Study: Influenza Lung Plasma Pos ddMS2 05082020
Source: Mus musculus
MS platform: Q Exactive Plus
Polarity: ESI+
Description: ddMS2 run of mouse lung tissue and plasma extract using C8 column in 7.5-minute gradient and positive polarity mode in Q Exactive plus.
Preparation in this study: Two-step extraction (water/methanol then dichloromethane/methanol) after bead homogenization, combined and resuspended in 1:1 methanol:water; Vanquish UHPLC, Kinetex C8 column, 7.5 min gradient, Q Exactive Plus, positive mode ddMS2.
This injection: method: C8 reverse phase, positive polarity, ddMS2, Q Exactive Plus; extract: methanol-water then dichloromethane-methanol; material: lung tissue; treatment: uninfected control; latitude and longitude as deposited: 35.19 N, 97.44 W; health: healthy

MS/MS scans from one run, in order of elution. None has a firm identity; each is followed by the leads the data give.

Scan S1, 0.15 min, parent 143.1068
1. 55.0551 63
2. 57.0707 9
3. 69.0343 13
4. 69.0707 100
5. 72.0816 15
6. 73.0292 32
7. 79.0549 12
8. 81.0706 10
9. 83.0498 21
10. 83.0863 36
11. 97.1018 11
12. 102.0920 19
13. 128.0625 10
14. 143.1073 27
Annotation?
C8H15O2+; most likely C8H14O2 as [M+H]+. No structure assigned. Class: Lactones. Confidence 0.74.
Peaks:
- 55.0551 C4H7+ loss of C4H8O2
- 57.0707 C4H9+ loss of C4H6O2
- 69.0343 C4H5O+ loss of C4H10O
- 69.0707 C5H9+ loss of C3H6O2
- 73.0292 C3H5O2+ loss of C5H10
- 79.0549 C6H7+ loss of C2H8O2
- 81.0706 C6H9+ loss of C2H6O2
- 83.0498 C5H7O+ loss of C3H8O
- 83.0863 C6H11+ loss of C2H4O2
- 97.1018 C7H13+ loss of CH2O2
- 143.1073 C8H15O2+ (precursor)
Structure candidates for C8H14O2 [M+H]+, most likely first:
- gamma-Octanolactone, CCCCC1CCC(=O)O1: 0.21
- CCCC1CCCC(=O)O1: 0.15
- 5-butan-2-yloxolan-2-one, CCC(C)C1CCC(=O)O1: 0.03
- none of these: 0.61

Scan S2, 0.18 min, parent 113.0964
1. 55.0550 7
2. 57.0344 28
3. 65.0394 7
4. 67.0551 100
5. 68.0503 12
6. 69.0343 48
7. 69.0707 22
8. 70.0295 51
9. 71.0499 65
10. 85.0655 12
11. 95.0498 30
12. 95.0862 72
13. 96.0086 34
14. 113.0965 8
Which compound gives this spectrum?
C7H13O+; most likely C7H12O as [M+H]+. No structure assigned. Class: Organooxygen compounds. Confidence 0.87.
Peaks:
- 55.0550 C4H7+ loss of C3H6O
- 57.0344 C3H5O+ loss of C4H8
- 65.0394 C5H5+ loss of C2H8O
- 67.0551 C5H7+ loss of C2H6O
- 69.0343 C4H5O+ loss of C3H8
- 69.0707 C5H9+ loss of C2H4O
- 71.0499 C4H7O+ loss of C3H6
- 85.0655 C5H9O+ loss of C2H4
- 95.0862 C7H11+ loss of H2O
- 113.0965 C7H13O+ (precursor)
Structure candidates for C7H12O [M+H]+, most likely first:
- 4-Heptenal, CCC=CCCC=O: 0.26
- 2-methylcyclohexanone, CC1CCCCC1=O: 0.07
- 1-Hepten-3-one, C=CC(=O)CCCC: 0.05
- 1,6-Heptadien-4-ol, C=CCC(O)CC=C: 0.03
- none of these: 0.59

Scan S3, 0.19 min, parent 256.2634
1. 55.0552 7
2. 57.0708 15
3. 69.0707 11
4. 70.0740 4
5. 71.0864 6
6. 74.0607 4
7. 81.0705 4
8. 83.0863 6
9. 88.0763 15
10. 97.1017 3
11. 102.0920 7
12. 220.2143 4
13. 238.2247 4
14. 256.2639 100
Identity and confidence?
[M+H]+ of C16H33NO; a weak lead is Palmitamide, CCCCCCCCCCCCCCCC(N)=O or something close to it. Confidence 0.58.
Peaks:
- 55.0552 C4H7+
- 57.0708 C4H9+
- 69.0707 C5H9+
- 71.0864 C5H11+
- 74.0607 C3H8NO+
- 81.0705 C6H9+
- 83.0863 C6H11+
- 88.0763 C4H10NO+
- 97.1017 C7H13+
- 102.0920 C5H12NO+
- 256.2639 C16H34NO+ (precursor)
Structure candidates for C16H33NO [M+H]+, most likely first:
- Palmitamide, CCCCCCCCCCCCCCCC(N)=O: 0.58
- none of these: 0.42

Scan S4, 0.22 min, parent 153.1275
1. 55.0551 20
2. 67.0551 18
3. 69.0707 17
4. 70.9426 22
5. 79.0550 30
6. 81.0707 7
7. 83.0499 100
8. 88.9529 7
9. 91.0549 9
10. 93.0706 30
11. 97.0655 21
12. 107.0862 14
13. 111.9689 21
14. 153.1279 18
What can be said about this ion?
[M+H]+ of C10H16O; a weak lead is 2,4-Decadienal, CCCCCC=CC=CC=O or something close to it. Confidence 0.55.
Peaks:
- 55.0551 C4H7+ loss of C6H10O
- 67.0551 C5H7+ loss of C5H10O
- 69.0707 C5H9+ loss of C5H8O
- 79.0550 C6H7+ loss of C4H10O
- 81.0707 C6H9+ loss of C4H8O
- 83.0499 C5H7O+ loss of C5H10
- 91.0549 C7H7+ loss of C3H10O
- 93.0706 C7H9+ loss of C3H8O
- 97.0655 C6H9O+ loss of C4H8
- 107.0862 C8H11+ loss of C2H6O
- 153.1279 C10H17O+ (precursor)
Structure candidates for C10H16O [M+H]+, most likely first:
- 2,4-Decadienal, CCCCCC=CC=CC=O: 0.55
- dec-1-en-4-yn-3-ol, C=CC(O)C#CCCCCC: 0.07
- none of these: 0.38

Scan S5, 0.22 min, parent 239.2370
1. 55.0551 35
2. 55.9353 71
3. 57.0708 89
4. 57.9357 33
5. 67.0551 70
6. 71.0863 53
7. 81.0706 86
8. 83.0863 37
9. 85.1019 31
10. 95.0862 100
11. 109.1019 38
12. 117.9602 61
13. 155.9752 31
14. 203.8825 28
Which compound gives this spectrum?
Composition C16H31O+; not identified further.

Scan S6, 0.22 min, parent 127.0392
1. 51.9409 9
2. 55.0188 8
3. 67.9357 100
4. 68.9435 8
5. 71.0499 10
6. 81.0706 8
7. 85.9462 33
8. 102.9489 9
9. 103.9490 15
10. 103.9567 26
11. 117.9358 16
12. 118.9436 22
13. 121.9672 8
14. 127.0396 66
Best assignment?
Composition C6H7O3+; not identified further. Much of the strong signal is not assigned to this ion.

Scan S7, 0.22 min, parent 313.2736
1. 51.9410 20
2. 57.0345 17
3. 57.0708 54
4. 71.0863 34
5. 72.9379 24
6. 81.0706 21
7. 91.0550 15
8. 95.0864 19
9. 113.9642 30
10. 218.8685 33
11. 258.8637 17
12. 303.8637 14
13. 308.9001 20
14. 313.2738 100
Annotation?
Tentatively the lipid MG 16:0 (C19H38O4, [M+H-H2O]+).

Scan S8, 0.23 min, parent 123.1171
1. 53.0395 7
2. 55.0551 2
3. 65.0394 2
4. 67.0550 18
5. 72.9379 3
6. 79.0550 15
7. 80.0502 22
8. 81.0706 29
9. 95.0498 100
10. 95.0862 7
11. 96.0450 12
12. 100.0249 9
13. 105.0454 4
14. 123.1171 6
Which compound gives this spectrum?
Composition C9H15+; not identified further.

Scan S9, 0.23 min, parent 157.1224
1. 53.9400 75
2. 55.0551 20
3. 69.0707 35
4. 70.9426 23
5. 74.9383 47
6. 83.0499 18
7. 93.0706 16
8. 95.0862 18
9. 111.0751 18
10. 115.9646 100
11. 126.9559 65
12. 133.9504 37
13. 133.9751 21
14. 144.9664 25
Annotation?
Best ion formula, uncertain: C9H17O2+. Much of the strong signal is not assigned to this ion.

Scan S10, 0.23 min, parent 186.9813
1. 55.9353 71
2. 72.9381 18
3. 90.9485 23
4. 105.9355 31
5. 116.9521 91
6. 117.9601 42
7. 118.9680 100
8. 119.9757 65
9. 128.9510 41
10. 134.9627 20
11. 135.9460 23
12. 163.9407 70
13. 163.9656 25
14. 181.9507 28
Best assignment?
Reads as inorganic or metal-containing ion. Confidence 0.80.

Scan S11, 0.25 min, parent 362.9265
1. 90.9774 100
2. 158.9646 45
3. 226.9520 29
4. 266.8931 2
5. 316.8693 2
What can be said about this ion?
Reads as inorganic or metal-containing ion. Confidence 0.80.

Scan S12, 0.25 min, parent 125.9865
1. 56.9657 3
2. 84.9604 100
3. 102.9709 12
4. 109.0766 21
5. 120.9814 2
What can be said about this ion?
Probably not a sample metabolite as such: calcium adduct ion, CaC3H4NO2+. Confidence 0.65.

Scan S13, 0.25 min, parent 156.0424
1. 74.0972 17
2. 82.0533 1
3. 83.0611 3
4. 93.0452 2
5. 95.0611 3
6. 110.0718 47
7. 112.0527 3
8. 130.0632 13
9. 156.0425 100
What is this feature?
No annotation.

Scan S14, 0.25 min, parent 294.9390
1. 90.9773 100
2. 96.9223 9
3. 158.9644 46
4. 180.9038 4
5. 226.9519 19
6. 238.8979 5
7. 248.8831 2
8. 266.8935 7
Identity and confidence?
Reads as inorganic or metal-containing ion. Confidence 0.80.

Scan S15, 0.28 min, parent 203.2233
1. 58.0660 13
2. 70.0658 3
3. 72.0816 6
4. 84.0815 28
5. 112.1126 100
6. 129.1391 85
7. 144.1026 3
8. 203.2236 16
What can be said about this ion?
Composition C10H27N4+; not identified further. Class: Organonitrogen compounds. Confidence 1.00.
Peaks:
- 58.0660 C3H8N+
- 72.0816 C4H10N+
- 84.0815 C5H10N+
- 129.1391 C7H17N2+ loss of C3H10N2
- 203.2236 C10H27N4+ (precursor)

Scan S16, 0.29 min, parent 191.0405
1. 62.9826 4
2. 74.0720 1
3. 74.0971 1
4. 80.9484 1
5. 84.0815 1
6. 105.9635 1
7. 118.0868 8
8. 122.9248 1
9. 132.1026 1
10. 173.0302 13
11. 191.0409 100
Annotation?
Neutral losses: H2O to 173.0302.

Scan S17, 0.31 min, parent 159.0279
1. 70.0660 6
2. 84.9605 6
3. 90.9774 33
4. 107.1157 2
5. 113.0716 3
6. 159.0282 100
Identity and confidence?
No confident match or formula.

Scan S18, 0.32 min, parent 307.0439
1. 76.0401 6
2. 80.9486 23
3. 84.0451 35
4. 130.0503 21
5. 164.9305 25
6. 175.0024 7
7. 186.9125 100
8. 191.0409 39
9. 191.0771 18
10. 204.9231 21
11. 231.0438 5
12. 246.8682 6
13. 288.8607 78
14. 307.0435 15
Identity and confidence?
By mass alone: 130.0503 C5H8NO3+, 84.0451 C4H6NO+, 76.0401 C2H6NO2+. Commonly read as 84.0451 (glutamate or glutamine fragment), though other structures fit.

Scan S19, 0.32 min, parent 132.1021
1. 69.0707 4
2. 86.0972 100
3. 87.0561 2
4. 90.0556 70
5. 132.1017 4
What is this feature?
[M+H]+ of C6H13NO2; a weak lead is Leucine, CC(C)CC(N)C(=O)O or something close to it. Class: Carboxylic acids and derivatives. Confidence 0.55.
Peaks:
- 69.0707 C5H9+ loss of CH5NO2
- 86.0972 C5H12N+ loss of CH2O2
- 90.0556 C3H8NO2+ loss of C3H6
- 132.1017 C6H14NO2+ (precursor)
Structure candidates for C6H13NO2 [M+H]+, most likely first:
- Leucine, CC(C)CC(N)C(=O)O: 0.55
- Isoleucine, CCC(C)C(N)C(=O)O: 0.06
- none of these: 0.39

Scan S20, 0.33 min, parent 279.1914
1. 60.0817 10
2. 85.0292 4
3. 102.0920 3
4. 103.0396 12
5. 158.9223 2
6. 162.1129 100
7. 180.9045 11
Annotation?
Best ion formula, uncertain: C12H27N2O5+. Another ion of the same compound would help confirm this. Confidence 0.77.
Peaks:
- 60.0817 C3H10N+
- 103.0396 C4H7O3+
- 162.1129 C7H16NO3+

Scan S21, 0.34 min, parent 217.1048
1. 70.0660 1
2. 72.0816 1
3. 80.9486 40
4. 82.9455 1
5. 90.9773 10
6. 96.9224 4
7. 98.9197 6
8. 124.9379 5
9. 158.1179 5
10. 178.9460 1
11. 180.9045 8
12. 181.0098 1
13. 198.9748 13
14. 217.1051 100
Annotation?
Reads as inorganic or metal-containing ion. Confidence 0.80.

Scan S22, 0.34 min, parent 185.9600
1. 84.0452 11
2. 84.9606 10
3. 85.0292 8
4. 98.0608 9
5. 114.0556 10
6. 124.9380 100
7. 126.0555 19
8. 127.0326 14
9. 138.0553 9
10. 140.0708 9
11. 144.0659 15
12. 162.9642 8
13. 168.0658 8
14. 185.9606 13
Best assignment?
Unknown.

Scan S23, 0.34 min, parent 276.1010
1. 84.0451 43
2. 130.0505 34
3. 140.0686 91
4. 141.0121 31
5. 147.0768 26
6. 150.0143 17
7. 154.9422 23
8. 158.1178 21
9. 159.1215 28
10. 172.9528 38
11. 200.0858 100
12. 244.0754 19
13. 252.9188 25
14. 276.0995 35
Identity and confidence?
Neutral losses: CH4O to 244.0754. By mass alone: 147.0768 C5H11N2O3+, 130.0505 C5H8NO3+, 84.0451 C4H6NO+. Commonly read as 84.0451 (glutamate or glutamine fragment), though other structures fit.

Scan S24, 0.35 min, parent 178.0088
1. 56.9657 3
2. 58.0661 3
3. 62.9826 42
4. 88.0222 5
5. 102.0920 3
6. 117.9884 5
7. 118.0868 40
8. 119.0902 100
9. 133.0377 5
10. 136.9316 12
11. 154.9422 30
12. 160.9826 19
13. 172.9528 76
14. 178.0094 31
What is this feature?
Reads as inorganic or metal-containing ion. A better scan would help confirm this. Confidence 0.78.

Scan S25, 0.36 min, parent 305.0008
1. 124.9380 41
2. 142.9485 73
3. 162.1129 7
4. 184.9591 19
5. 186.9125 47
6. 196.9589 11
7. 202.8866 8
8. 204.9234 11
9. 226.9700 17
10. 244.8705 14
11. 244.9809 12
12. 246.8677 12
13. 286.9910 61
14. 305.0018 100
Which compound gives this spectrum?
Reads as inorganic or metal-containing ion. Confidence 0.80.

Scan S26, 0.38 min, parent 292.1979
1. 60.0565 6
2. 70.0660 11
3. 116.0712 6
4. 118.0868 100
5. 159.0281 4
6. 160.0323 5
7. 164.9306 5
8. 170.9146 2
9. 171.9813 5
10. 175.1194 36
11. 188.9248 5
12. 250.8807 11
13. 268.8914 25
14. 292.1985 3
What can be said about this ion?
By mass alone: 70.0660 C4H8N+.

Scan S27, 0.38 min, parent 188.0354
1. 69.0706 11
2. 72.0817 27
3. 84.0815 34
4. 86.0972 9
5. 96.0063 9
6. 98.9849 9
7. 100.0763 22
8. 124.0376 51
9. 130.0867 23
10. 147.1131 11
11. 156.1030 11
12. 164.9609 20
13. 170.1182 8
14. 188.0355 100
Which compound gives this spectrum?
Tentatively Methionine sulfoxide, C[S+]([O-])CCC(N)C(=O)O (C5H11NO3S, [M+Na]+). A better scan would help confirm this. Confidence 0.60.
Peaks:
- 69.0706 C5H9+
- 72.0817 C4H10N+
- 84.0815 C5H10N+
- 96.0063 C2H3NNaO2+ loss of C3H8OS
- 100.0763 C5H10NO+ loss of HNaO2S
- 124.0376 C4H7NNaO2+ loss of CH4OS
- 188.0355 C5H11NNaO3S+ (precursor)
Structure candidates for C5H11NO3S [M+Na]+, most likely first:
- Methionine sulfoxide, C[S+]([O-])CCC(N)C(=O)O: 0.60
- none of these: 0.40

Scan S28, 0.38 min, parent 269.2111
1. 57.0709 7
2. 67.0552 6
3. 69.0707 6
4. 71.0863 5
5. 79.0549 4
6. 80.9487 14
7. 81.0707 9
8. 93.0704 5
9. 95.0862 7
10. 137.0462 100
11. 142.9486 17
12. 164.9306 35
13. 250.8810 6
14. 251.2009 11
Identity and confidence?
Composition C16H29O3+; not identified further. Much of the strong signal is not assigned to this ion.

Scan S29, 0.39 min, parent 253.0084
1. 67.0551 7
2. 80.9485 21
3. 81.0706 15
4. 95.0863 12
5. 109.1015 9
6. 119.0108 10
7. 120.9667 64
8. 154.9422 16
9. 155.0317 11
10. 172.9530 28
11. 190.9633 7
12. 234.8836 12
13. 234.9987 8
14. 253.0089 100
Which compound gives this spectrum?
C5H11NaO8P+; most likely C5H11O8P as [M+Na]+. No structure assigned. Much of the strong signal is not assigned to this ion.
